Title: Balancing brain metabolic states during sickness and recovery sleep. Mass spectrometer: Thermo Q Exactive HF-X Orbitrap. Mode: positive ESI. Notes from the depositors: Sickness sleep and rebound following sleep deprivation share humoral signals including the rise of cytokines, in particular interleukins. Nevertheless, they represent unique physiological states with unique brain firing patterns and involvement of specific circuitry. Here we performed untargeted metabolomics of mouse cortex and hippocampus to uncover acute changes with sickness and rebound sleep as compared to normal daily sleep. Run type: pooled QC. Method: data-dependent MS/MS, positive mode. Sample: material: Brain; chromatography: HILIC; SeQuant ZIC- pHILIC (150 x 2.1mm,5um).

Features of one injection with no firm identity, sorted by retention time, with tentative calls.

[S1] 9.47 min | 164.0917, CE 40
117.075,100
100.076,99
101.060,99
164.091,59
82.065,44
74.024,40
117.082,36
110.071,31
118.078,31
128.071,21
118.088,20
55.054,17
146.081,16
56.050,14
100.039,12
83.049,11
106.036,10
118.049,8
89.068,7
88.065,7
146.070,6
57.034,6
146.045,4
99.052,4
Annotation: Likely formula C6H13NO4 ([M+H]+, ion C6H14NO4+). Estimated probability 0.93.
Chance of each structure for C6H13NO4 [M+H]+: 2-amino-5,6-dihydroxyhexanoic acid, NC(CCC(O)CO)C(=O)O: 0.14; 2-amino-6,6-dihydroxyhexanoic acid, NC(CCCC(O)O)C(=O)O: 0.06; none of these: 0.80
Peak formulas, by exact mass: 55.054 C4H7+; 56.050 C3H6N+; 57.034 C3H5O+; 74.024 C2H4NO2+; 82.065 C5H8N+; 83.049 C5H7O+; 100.039 C4H6NO2+; 100.076 C5H10NO+; 101.060 C5H9O2+; 118.049 C4H8NO3+; 128.071 C6H10NO2+; 146.081 C6H12NO3+; 164.091 precursor

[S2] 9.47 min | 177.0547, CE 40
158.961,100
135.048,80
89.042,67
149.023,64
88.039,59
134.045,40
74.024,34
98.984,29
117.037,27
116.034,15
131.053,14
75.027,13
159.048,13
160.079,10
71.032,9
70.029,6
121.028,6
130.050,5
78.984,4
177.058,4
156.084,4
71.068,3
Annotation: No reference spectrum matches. Formula: undetermined. Losses from the precursor: C2H4 to 149.023. Fragments with one fitting formula: 70.029 C3H4NO+. The spectrum may be mixed.

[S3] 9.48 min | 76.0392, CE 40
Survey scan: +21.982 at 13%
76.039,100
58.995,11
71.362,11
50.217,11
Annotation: Ion formula probably C2H6NO2+. This scan alone may not settle the call.

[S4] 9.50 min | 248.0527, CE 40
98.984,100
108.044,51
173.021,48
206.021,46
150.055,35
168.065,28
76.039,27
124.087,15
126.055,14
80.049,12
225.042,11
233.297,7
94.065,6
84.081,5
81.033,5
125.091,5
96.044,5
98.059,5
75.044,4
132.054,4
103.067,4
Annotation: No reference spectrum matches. Ranked ion formulas (unconfirmed): C10H11NNaO5+ (score 0.10, explains 77%). Losses from the precursor: C2H5NO2 to 173.021. Fragments with one fitting formula: 168.065 C8H10NO3+, 126.055 C6H8NO2+, 108.044 C6H6NO+, 94.065 C6H8N+, 81.033 C5H5O+, 80.049 C5H6N+, 76.039 C2H6NO2+.

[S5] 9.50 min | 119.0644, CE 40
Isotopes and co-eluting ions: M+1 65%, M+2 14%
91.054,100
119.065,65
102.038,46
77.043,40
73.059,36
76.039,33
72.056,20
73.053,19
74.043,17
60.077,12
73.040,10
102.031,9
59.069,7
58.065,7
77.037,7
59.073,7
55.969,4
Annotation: Ion formula C3H8N3O2+; adduct and structure open. The selected precursor is its M+1 isotope peak.

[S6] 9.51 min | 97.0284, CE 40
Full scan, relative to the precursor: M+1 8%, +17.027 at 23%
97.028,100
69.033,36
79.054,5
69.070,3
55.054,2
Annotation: Likely formula C5H4O2 ([M+H]+, ion C5H5O2+). Estimated probability 0.70.
Chance of each structure for C5H4O2 [M+H]+: Furfural, O=Cc1ccco1: 0.17; 3-Furaldehyde, O=Cc1ccoc1: 0.08; 2-Pyrone, O=c1cccco1: 0.04; 4-Pyrone, O=c1ccocc1: 0.03; none of these: 0.68
Peak formulas, by exact mass: 69.033 C4H5O+; 97.028 precursor

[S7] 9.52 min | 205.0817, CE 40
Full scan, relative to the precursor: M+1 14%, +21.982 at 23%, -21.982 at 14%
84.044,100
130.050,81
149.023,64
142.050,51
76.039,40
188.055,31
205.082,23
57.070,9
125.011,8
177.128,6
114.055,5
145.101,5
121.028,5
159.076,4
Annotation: Likely Glutamylglycine, NC(CCC(=O)NCC(=O)O)C(=O)O (C7H12N2O5, [M+H]+). Estimated probability 0.72.
Chance of each structure for C7H12N2O5 [M+H]+: Glutamylglycine, NC(CCC(=O)NCC(=O)O)C(=O)O: 0.72; none of these: 0.28
Peak formulas, by exact mass: 57.070 C4H9+; 76.039 C2H6NO2+; 84.044 C4H6NO+; 114.055 C5H8NO2+; 130.050 C5H8NO3+; 142.050 C6H8NO3+; 188.055 C7H10NO5+; 205.082 precursor

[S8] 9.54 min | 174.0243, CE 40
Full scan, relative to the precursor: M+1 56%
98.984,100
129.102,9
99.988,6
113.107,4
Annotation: Likely formula C3H9O6P ([M+H]+, ion C3H10O6P+). The selected precursor is its M+1 isotope peak. Estimated probability 0.91.

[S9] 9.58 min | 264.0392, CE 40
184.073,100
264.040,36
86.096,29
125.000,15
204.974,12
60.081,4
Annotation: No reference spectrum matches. Ranked ion formulas (unconfirmed): C5H16NO7P2+ (score 0.60, explains 67%). If C5H16NO7P2+: assigned ions: 184.073 C5H15NO4P+, 125.000 C2H6O4P+, 86.096 C5H12N+, 60.081 C3H10N+. Losses from the precursor: HPO3 to 184.073.

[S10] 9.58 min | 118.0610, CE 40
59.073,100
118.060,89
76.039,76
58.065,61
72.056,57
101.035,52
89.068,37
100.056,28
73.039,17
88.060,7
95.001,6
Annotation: Likely formula C3H7N3O2 ([M+H]+, ion C3H8N3O2+). The spectrum may be mixed.

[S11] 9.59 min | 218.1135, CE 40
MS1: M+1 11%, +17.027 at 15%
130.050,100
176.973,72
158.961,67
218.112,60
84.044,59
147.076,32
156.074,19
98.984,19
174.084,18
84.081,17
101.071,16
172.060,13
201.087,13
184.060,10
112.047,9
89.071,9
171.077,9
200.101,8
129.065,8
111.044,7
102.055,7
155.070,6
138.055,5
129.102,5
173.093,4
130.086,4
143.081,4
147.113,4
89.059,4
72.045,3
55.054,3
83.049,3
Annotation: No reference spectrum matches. Formula: undetermined. Losses from the precursor: NH3 to 201.087. Fragments with one fitting formula: 172.060 C7H10NO4+, 171.077 C7H11N2O3+, 147.076 C5H11N2O3+, 138.055 C7H8NO2+, 130.050 C5H8NO3+, 129.102 C6H13N2O+, 129.065 C5H9N2O2+, 111.044 C6H7O2+, 102.055 C4H8NO2+, 101.071 C4H9N2O+, 89.071 C3H9N2O+, 84.081 C5H10N+, 84.044 C4H6NO+. Possible markers: 84.081 (lysine or pipecolate immonium), 84.044 (glutamate or glutamine fragment).

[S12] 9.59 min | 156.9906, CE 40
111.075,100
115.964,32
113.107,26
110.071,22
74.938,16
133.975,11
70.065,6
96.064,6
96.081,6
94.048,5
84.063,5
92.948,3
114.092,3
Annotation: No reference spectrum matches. Formula: undetermined. The spectrum may be mixed.

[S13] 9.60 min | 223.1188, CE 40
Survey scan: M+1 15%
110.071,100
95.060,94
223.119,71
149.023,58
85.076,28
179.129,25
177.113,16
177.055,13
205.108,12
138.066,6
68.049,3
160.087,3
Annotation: Likely formula C10H14N4O2 ([M+H]+, ion C10H15N4O2+). Class: Carboxylic acids and derivatives. Estimated probability 0.77.
Chance of each structure: Homocarnosine, NCCCC(=O)NC(Cc1cnc[nH]1)C(=O)O as [M+H-H2O]+: 0.08; O=C(O)C(Cc1cnc[nH]1)NC1=NCCC1 as [M+H]+ (in silico): 0.05; N=C1CCCN1C(Cc1cnc[nH]1)C(=O)O as [M+H]+ (in silico): 0.03; none of these: 0.84
Peak formulas, by exact mass: 85.076 C4H9N2+; 95.060 C5H7N2+; 110.071 C5H8N3+; 138.066 C6H8N3O+; 179.129 C9H15N4+; 205.108 C10H13N4O+; 223.119 precursor

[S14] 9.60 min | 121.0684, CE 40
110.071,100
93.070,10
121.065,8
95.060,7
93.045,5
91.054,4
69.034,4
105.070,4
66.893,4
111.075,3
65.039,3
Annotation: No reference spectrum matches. Formula: undetermined.

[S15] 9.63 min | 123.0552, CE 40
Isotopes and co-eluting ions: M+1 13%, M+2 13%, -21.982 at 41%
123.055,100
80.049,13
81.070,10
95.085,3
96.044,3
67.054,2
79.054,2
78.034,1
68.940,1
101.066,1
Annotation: Likely Nicotinamide, NC(=O)c1cccnc1 (C6H6N2O, [M+H]+). Estimated probability 0.86.
Chance of each structure for C6H6N2O [M+H]+: Nicotinamide, NC(=O)c1cccnc1: 0.86; Isonicotinamide, NC(=O)c1ccncc1: 0.06; none of these: 0.08
Peak formulas, by exact mass: 67.054 C5H7+; 78.034 C5H4N+; 80.049 C5H6N+; 96.044 C5H6NO+; 123.055 precursor

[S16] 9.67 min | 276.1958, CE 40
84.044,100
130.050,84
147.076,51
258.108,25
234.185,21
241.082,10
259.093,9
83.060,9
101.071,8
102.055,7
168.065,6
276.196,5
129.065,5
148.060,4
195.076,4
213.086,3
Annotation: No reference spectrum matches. Formula: undetermined. Fragments with one fitting formula: 102.055 C4H8NO2+, 84.044 C4H6NO+, 83.060 C4H7N2+. Possible markers: 84.044 (glutamate or glutamine fragment). The spectrum may be mixed.
